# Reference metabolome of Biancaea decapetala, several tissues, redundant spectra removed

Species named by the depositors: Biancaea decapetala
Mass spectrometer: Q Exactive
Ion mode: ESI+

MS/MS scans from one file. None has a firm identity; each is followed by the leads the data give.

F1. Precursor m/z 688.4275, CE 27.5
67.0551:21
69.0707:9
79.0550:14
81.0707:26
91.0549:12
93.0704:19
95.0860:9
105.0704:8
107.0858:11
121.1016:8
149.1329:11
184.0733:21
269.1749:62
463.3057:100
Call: Ion formula probably C35H62NO12+. Estimated probability 0.82.
Fragment ions: 67.0551: C5H7+; 69.0707: C5H9+; 79.0550: C6H7+; 81.0707: C6H9+; 91.0549: C7H7+; 93.0704: C7H9+; 95.0860: C7H11+; 105.0704: C8H9+; 107.0858: C8H11+; 121.1016: C9H13+; 149.1329: C11H17+; 184.0733: C9H12O4+•; 269.1749: C15H25O4+; 463.3057: C27H43O6+

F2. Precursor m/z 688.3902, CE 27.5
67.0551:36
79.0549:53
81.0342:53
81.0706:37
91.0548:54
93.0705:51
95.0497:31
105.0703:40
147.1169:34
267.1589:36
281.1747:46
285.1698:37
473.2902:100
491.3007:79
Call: Ion C34H58NO13+, likely [M+NH4]+ of C34H54O13; structure open. Estimated probability 0.88.
Fragment ions: 67.0551: C5H7+; 79.0549: C6H7+; 81.0342: C5H5O+; 81.0706: C6H9+; 91.0548: C7H7+; 93.0705: C7H9+; 95.0497: C6H7O+; 105.0703: C8H9+; 147.1169: C11H15+; 267.1589: C15H23O4+; 281.1747: C16H25O4+; 285.1698: C15H25O5+; 491.3007: C28H43O7+ loss of C6H15NO6

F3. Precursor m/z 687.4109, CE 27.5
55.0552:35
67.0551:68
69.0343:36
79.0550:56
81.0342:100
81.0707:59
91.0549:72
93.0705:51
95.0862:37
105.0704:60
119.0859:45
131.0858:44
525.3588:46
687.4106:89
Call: Losses from the precursor: C6H10O5 to 525.3588. Small ions: 131.0858 C10H11+, 119.0859 C9H11+, 105.0704 C8H9+, 95.0862 C7H11+, 93.0705 C7H9+, 91.0549 C7H7+. Possible markers: 91.0549 (benzyl or tropylium).

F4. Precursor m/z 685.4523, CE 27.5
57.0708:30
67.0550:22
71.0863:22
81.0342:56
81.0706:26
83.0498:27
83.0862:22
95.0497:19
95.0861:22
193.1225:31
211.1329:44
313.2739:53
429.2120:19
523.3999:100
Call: Ion formula probably C37H65O11+. Estimated probability 0.63.
Fragment ions: 57.0708: C4H9+; 67.0550: C5H7+; 71.0863: C5H11+; 81.0342: C5H5O+; 81.0706: C6H9+; 83.0498: C5H7O+; 83.0862: C6H11+; 95.0497: C6H7O+; 95.0861: C7H11+; 193.1225: C12H17O2+; 211.1329: C12H19O3+; 313.2739: C19H37O3+; 429.2120: C21H33O9+; 523.3999: C31H55O6+ loss of C6H10O5

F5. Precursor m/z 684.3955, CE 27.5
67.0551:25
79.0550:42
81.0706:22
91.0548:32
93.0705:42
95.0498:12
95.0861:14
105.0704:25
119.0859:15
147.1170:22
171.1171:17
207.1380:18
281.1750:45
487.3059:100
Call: Ion C35H58NO12+, likely [M+NH4]+ of C35H54O12; structure open. Estimated probability 0.76.
Fragment ions: 67.0551: C5H7+; 79.0550: C6H7+; 81.0706: C6H9+; 91.0548: C7H7+; 93.0705: C7H9+; 95.0498: C6H7O+; 95.0861: C7H11+; 105.0704: C8H9+; 119.0859: C9H11+; 147.1170: C11H15+; 171.1171: C13H15+; 207.1380: C13H19O2+; 281.1750: C16H25O4+; 487.3059: C29H43O6+ loss of C6H15NO6

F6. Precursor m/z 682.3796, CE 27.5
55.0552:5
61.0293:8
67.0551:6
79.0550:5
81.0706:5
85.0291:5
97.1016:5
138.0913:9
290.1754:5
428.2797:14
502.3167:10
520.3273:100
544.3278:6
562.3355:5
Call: Ion formula probably C35H56NO12+. Estimated probability 0.78.
Fragment ions: 55.0552: C4H7+; 61.0293: C2H5O2+; 67.0551: C5H7+; 79.0550: C6H7+; 81.0706: C6H9+; 85.0291: C4H5O2+; 97.1016: C7H13+; 138.0913: C8H12NO+; 290.1754: C17H24NO3+; 428.2797: C26H38NO4+; 502.3167: C29H44NO6+ loss of C6H12O6; 520.3273: C29H46NO7+ loss of C6H10O5; 544.3278: C31H46NO7+ loss of C4H10O5

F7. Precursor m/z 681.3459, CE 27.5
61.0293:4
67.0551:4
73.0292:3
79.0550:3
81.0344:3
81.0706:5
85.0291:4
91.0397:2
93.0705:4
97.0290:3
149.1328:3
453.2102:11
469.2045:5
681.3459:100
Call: Ion C33H54NaO13+, likely [M+Na]+ of C33H54O13; structure open. Estimated probability 0.79.
Fragment ions: 61.0293: C2H5O2+; 67.0551: C5H7+; 73.0292: C3H5O2+; 79.0550: C6H7+; 81.0344: C5H5O+; 81.0706: C6H9+; 85.0291: C4H5O2+; 91.0397: C3H7O3+; 93.0705: C7H9+; 97.0290: C5H5O2+; 149.1328: C11H17+; 453.2102: C21H34NaO9+; 469.2045: C21H34NaO10+; 681.3459: C33H54NaO13+ precursor

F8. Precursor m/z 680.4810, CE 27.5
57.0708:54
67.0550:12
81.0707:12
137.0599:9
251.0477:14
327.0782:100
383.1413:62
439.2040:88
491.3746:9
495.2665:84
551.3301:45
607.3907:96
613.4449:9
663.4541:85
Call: [M+NH4]+ of C42H63O4P, probably Tris(2,4-di-tert-butylphenyl)phosphate, CC(C)(C)c1ccc(OP(=O)(Oc2ccc(C(C)(C)C)cc2C(C)(C)C)Oc2ccc(C(C)(C)C)cc2C(C)(C)C)c(C(C)(C)C)c1. Class: Organic phosphoric acids and derivatives. Estimated probability 0.70.
Fragment ions: 57.0708: C4H9+ from *C(C)(C)C; 67.0550: C5H7+; 81.0707: C6H9+; 251.0477: C12H12O4P+; 327.0782: C18H16O4P+; 383.1413: C22H24O4P+; 439.2040: C26H32O4P+; 495.2665: C30H40O4P+ loss of C12H27N; 551.3301: C34H48O4P+ loss of C8H19N; 607.3907: C38H56O4P+ loss of C4H11N; 663.4541: C42H64O4P+ loss of NH3
Possible structures for C42H63O4P [M+NH4]+ (probability): 0.70 Tris(2,4-di-tert-butylphenyl)phosphate, CC(C)(C)c1ccc(OP(=O)(Oc2ccc(C(C)(C)C)cc2C(C)(C)C)Oc2ccc(C(C)(C)C)cc2C(C)(C)C)c(C(C)(C)C)c1; 0.30 other
